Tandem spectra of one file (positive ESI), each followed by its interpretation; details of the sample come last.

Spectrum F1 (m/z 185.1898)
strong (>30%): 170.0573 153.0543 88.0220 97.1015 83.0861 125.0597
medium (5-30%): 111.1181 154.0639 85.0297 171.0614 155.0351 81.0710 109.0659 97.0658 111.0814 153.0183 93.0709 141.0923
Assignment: Likely formula C12H24O ([M+H]+, ion C12H25O+). Some main peaks are unassigned, so the spectrum may be mixed. It comes off at 27 s.

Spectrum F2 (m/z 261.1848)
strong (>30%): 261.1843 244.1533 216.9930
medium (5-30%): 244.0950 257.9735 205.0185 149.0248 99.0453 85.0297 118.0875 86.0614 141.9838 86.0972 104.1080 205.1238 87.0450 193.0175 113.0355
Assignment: Unknown. It comes off at 31 s.

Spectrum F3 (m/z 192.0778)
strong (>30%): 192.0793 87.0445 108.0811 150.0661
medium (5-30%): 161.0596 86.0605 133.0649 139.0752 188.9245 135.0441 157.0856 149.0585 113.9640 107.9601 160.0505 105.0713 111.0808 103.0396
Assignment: Low-mass fragments fit 111.0808 C7H11O+, 108.0811 C7H10N+, 87.0445 C4H7O2+, 86.0605 C4H8NO+. It comes off at 31 s.

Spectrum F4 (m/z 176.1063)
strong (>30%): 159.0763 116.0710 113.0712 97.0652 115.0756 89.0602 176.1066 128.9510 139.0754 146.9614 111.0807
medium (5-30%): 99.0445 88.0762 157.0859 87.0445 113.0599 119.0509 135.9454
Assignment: Ion formula probably C11H14NO+. This scan alone may not settle the call. Some main peaks are unassigned, so the spectrum may be mixed. It comes off at 32 s.

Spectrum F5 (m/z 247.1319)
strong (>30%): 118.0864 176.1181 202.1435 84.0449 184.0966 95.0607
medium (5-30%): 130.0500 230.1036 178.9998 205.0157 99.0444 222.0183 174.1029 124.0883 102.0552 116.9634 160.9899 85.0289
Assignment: Low-mass fragments fit 99.0444 C5H7O2+, 95.0607 C5H7N2+, 85.0289 C4H5O2+, 84.0449 C4H6NO+. Commonly read as 84.0449 (glutamate or glutamine fragment), though other structures fit. It comes off at 32 s.

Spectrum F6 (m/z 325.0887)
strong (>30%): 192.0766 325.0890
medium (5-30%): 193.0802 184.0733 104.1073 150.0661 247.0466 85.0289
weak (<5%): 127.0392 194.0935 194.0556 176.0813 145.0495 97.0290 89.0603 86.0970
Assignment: Ion formula probably C13H18NaO8+. Estimated probability 0.85. It comes off at 33 s.
Peaks:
325.0890 C13H18NaO8+ precursor
184.0733 C9H12O4+•
127.0392 C6H7O3+
85.0289 C4H5O2+

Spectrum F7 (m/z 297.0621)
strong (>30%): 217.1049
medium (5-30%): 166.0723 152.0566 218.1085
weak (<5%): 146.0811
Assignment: Neutral losses: SO3 to 217.1049. Low-mass fragments fit 166.0723 C6H8N5O+. It comes off at 33 s.

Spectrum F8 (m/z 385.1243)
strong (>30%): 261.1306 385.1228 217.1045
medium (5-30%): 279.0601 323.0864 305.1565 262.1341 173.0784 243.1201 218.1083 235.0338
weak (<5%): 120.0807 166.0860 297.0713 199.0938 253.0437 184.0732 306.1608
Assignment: Tentatively hexaethylene glycol monophosphate, O=P(O)(O)OCCOCCOCCOCCOCCOCCO (C12H27O10P, [M+Na]+). Estimated probability 0.64. It comes off at 33 s.
Peaks:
385.1228 C12H27NaO10P+ precursor
323.0864 C10H21NaO8P+ (C2H6O2 lost)
305.1565 C12H26NaO7+ (HPO3 lost)
279.0601 C8H17NaO7P+
261.1306 C10H22NaO6+
243.1201 C10H20NaO5+
235.0338 C6H13NaO6P+
217.1045 C8H18NaO5+
173.0784 C6H14NaO4+
Structure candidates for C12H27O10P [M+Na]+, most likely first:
hexaethylene glycol monophosphate, O=P(O)(O)OCCOCCOCCOCCOCCOCCO: 64%
other: 36%

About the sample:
Listed for the study as a whole: Homo sapiens, environmental samples
Instrument: Orbitrap (Q-Exactive)
Study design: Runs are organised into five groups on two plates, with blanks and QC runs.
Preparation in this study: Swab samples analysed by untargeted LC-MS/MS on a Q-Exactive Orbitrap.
Material: swab
